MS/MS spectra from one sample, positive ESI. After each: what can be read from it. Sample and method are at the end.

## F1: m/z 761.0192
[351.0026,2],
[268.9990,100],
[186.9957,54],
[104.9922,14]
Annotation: Likely salt cluster ion: C18H27O18Na10+. Elutes at 167 s.

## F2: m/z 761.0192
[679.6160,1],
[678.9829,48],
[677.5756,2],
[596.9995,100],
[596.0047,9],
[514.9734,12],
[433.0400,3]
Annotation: Likely salt cluster ion: C18H27O18Na10+. This scan alone may not settle the call. Elutes at 167 s.

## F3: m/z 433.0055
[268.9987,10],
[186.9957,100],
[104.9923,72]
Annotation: Likely salt cluster ion: C10H15O10Na6+. Elutes at 169 s.

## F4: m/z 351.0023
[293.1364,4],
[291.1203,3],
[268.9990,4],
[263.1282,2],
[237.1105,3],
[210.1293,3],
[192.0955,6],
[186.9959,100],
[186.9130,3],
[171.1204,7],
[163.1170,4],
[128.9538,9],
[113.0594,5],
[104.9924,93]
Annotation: Likely salt cluster ion: C8H12O8Na5+. Elutes at 171 s.

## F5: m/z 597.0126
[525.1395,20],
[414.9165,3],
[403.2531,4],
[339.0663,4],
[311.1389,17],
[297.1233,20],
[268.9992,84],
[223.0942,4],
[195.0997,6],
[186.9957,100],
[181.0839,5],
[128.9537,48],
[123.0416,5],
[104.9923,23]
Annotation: Likely salt cluster ion: C14H21O14Na8+. This scan alone may not settle the call. Elutes at 172 s.

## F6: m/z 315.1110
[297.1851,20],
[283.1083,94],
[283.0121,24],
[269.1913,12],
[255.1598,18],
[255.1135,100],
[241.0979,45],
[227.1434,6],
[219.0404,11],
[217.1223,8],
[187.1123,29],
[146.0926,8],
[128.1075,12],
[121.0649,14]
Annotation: Fragments with one fitting formula: 146.0926 C5H12N3O2+, 128.1075 C7H14NO+, 121.0649 C8H9O+. Elutes at 178 s.

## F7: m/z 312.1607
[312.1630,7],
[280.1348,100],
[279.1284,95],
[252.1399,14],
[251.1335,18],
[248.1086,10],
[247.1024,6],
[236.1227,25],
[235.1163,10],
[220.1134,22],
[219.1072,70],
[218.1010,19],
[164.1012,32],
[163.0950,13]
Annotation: Mass differences fit CH4O to 280.1348, C2H4O2 to 252.1399. Elutes at 183 s.

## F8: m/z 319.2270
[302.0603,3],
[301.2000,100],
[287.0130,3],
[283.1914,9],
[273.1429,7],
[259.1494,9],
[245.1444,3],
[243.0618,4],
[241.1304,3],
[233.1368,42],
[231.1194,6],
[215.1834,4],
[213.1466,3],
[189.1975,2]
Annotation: Ion formula C20H31O3+; adduct and structure open. This scan alone may not settle the call. Much of the strong signal is not assigned to this ion. Elutes at 185 s.

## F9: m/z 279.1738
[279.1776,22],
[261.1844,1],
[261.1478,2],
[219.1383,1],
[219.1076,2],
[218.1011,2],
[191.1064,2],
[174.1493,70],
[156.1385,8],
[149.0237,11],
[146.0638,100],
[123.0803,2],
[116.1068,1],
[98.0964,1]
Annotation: Tentative formulas, best first: C12H27N2O3S+, score 0.82. Top candidate: [M+H]+ of C12H26N2O3S. Assuming C12H27N2O3S+: peaks explained: 174.1493 C9H20NO2+, 156.1385 C9H18NO+, 146.0638 C6H12NOS+. Elutes at 192 s.

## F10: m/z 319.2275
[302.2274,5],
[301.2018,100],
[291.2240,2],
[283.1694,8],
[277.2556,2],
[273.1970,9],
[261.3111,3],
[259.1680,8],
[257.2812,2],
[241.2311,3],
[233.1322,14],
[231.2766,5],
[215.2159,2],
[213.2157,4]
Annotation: Ion formula C20H31O3+; adduct and structure open. This scan alone may not settle the call. Much of the strong signal is not assigned to this ion. Elutes at 196 s.

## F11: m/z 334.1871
[316.2022,8],
[315.1961,5],
[296.1981,3],
[288.2049,2],
[245.1865,46],
[156.1385,48] = C9H18NO+,
[131.0710,3],
[130.0865,100],
[115.0753,3],
[114.0668,2],
[113.0596,5] = C6H9O2+,
[101.0599,4],
[99.0439,6] = C5H7O2+,
[97.0648,5] = C6H9O+
Annotation: Ion formula probably C15H28NO7+. This scan alone may not settle the call. Elutes at 196 s.

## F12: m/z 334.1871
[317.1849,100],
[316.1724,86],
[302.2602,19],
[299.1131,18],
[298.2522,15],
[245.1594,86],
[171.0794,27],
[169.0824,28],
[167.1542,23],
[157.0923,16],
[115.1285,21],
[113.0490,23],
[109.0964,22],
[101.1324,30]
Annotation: Fragments with one fitting formula: 167.1542 C10H19N2+, 101.1324 C7H17+. Elutes at 197 s.

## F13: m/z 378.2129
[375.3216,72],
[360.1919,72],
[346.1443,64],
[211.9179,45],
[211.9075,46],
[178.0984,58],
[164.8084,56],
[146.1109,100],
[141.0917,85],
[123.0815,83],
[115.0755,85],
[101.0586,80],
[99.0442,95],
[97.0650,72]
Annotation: Ion formula probably C17H32NO8+. This spectrum alone may not be enough to confirm it. Elutes at 203 s.

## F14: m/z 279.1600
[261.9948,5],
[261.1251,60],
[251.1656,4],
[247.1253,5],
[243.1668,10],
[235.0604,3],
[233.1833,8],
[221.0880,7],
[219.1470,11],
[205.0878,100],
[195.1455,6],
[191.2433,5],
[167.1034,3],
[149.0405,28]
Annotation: Ion formula probably C16H23O4+. This scan alone may not settle the call. Elutes at 213 s.

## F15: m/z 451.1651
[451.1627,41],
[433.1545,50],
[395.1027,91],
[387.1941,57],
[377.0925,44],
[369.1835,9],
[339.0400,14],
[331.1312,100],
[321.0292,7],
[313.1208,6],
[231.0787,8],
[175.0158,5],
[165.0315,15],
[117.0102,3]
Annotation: Mass differences fit H2O to 433.1545, C4H8 to 395.1027. Tentative formulas, best first: C19H33O8P2+, score 0.68. Top candidate: [M+H]+ of C19H32O8P2. Assuming C19H33O8P2+: fragments: 433.1545 C19H31O7P2+, 395.1027 C15H25O8P2+, 377.0925 C15H23O7P2+, 369.1835 C19H30O5P+, 339.0400 C11H17O8P2+, 321.0292 C11H15O7P2+, 313.1208 C15H22O5P+, 231.0787 C10H16O4P+, 175.0158 C6H8O4P+, 165.0315 C5H10O4P+. Elutes at 214 s.

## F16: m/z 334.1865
[316.2008,100],
[288.2052,37],
[276.0089,43],
[207.1186,41],
[206.1115,66],
[169.0853,57] = C9H13O3+,
[157.0873,32],
[131.0706,42] = C6H11O3+,
[123.0808,37] = C8H11O+,
[113.0599,58] = C6H9O2+,
[109.0644,34] = C7H9O+,
[101.0594,38] = C5H9O2+,
[99.0440,64] = C5H7O2+,
[97.0647,99] = C6H9O+
Annotation: Likely formula C15H24O7 ([M+NH4]+, ion C15H28NO7+). This scan alone may not settle the call. Elutes at 215 s.

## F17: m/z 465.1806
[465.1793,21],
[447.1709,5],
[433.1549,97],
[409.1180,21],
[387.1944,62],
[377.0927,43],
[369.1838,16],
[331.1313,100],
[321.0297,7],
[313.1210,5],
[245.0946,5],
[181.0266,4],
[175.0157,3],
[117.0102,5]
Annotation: Mass differences fit CH4O to 433.1549, C4H8 to 409.1180. Tentative formulas, best first: C20H35O8P2+, score 0.80. Top candidate: [M+H]+ of C20H34O8P2. Assuming C20H35O8P2+: peaks explained: 447.1709 C20H33O7P2+, 433.1549 C19H31O7P2+, 409.1180 C16H27O8P2+, 377.0927 C15H23O7P2+, 369.1838 C19H30O5P+, 321.0297 C11H15O7P2+, 313.1210 C15H22O5P+, 245.0946 C11H18O4P+, 181.0266 C5H10O5P+. Elutes at 223 s.

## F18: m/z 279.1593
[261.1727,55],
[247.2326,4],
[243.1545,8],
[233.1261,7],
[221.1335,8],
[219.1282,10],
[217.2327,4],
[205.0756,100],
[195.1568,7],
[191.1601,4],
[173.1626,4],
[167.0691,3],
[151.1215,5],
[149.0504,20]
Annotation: Ion formula C16H23O4+; adduct and structure open. This scan alone may not settle the call. Much of the strong signal is not assigned to this ion. Elutes at 227 s.

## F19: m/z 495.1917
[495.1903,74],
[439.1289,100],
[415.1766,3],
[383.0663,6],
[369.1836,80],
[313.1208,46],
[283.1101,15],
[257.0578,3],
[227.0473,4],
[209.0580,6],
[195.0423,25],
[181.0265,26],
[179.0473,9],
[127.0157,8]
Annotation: Mass differences fit C4H8 to 439.1289. Tentative formulas, best first: C21H37O9P2+, score 0.64. Top candidate: [M+H]+ of C21H36O9P2. Assuming C21H37O9P2+: fragments: 439.1289 C17H29O9P2+, 383.0663 C13H21O9P2+, 369.1836 C19H30O5P+, 313.1208 C15H22O5P+, 283.1101 C14H20O4P+, 227.0473 C10H12O4P+, 209.0580 C7H14O5P+, 195.0423 C6H12O5P+, 181.0265 C5H10O5P+, 179.0473 C6H12O4P+, 127.0157 C2H8O4P+. Elutes at 227 s.

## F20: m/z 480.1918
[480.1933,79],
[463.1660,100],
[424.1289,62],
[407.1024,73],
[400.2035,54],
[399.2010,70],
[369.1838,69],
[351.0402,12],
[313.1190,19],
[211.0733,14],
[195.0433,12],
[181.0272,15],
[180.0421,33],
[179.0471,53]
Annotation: Mass differences fit NH3 to 463.1660, C4H8 to 424.1289. Elutes at 229 s.

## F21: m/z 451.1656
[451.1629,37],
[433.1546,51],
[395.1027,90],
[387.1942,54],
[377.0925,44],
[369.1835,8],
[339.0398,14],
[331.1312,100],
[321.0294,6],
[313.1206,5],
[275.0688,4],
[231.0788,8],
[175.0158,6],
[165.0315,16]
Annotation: Mass differences fit H2O to 433.1546, C4H8 to 395.1027. Tentative formulas, best first: C19H33O8P2+, score 0.23. Elutes at 231 s.

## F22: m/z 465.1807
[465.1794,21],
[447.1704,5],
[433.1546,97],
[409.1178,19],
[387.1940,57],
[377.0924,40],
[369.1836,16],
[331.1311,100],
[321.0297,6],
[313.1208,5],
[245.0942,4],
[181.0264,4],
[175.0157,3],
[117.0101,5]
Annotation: Mass differences fit CH4O to 433.1546, C4H8 to 409.1178. Tentative formulas, best first: C20H35O8P2+, score 0.77. Top candidate: [M+H]+ of C20H34O8P2. Assuming C20H35O8P2+: peaks explained: 447.1704 C20H33O7P2+, 433.1546 C19H31O7P2+, 409.1178 C16H27O8P2+, 377.0924 C15H23O7P2+, 369.1836 C19H30O5P+, 321.0297 C11H15O7P2+, 313.1208 C15H22O5P+, 181.0264 C5H10O5P+. Elutes at 234 s.

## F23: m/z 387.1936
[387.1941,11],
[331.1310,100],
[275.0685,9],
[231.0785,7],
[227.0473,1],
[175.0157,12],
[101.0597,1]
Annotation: Mass differences fit C4H8 to 331.1310. Tentative formulas, best first: C19H32O6P+, score 0.53. Top candidate: [M+H]+ of C19H31O6P. Assuming C19H32O6P+: assigned ions: 331.1310 C15H24O6P+, 275.0685 C11H16O6P+, 231.0785 C10H16O4P+, 175.0157 C6H8O4P+. Elutes at 236 s.

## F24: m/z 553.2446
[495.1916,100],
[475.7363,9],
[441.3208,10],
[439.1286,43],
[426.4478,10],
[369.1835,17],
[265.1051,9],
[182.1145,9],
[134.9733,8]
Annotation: Unassigned. Elutes at 238 s.

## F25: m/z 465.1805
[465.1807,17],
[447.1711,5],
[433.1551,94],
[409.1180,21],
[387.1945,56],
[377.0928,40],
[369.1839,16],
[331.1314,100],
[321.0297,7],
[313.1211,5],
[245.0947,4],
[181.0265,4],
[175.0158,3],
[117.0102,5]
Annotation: Mass differences fit CH4O to 433.1551, C4H8 to 409.1180. Tentative formulas, best first: C20H35O8P2+, score 0.80. Top candidate: [M+H]+ of C20H34O8P2. Assuming C20H35O8P2+: fragment formulas: 447.1711 C20H33O7P2+, 433.1551 C19H31O7P2+, 409.1180 C16H27O8P2+, 377.0928 C15H23O7P2+, 369.1839 C19H30O5P+, 321.0297 C11H15O7P2+, 313.1211 C15H22O5P+, 245.0947 C11H18O4P+, 181.0265 C5H10O5P+. Elutes at 243 s.

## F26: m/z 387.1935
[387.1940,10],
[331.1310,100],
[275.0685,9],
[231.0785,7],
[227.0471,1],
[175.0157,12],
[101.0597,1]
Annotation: Mass differences fit C4H8 to 331.1310. Tentative formulas, best first: C19H32O6P+, score 0.57. Top candidate: [M+H]+ of C19H31O6P. Assuming C19H32O6P+: main product ions: 331.1310 C15H24O6P+, 275.0685 C11H16O6P+, 231.0785 C10H16O4P+, 175.0157 C6H8O4P+. Elutes at 245 s.

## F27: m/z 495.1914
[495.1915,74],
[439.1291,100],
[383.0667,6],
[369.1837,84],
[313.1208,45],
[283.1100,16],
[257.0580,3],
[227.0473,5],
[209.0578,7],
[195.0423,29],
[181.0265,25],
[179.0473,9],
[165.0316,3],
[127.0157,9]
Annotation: Mass differences fit C4H8 to 439.1291. Tentative formulas, best first: C21H37O9P2+, score 0.86. Top candidate: [M+H]+ of C21H36O9P2. Assuming C21H37O9P2+: main product ions: 439.1291 C17H29O9P2+, 383.0667 C13H21O9P2+, 369.1837 C19H30O5P+, 313.1208 C15H22O5P+, 283.1100 C14H20O4P+, 227.0473 C10H12O4P+, 209.0578 C7H14O5P+, 195.0423 C6H12O5P+, 181.0265 C5H10O5P+, 179.0473 C6H12O4P+, 127.0157 C2H8O4P+. Elutes at 246 s.

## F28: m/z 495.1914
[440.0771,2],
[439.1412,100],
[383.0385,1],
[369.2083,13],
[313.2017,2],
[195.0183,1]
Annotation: Tentative formulas, best first: C22H31N4O7S+, score 0.11. Elutes at 246 s.

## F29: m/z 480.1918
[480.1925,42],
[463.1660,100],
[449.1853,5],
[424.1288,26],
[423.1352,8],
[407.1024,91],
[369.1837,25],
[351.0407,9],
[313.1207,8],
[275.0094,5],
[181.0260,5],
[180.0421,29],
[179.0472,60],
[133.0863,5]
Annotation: Mass differences fit NH3 to 463.1660, C4H8 to 424.1288. Elutes at 249 s.

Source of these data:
Organism: Homo sapiens
Acquired on: LTQ Velos ETD
Method: LC-MS/MS lipidomics, positive mode
Clinical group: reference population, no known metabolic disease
Material: cerebrospinal fluid
Title: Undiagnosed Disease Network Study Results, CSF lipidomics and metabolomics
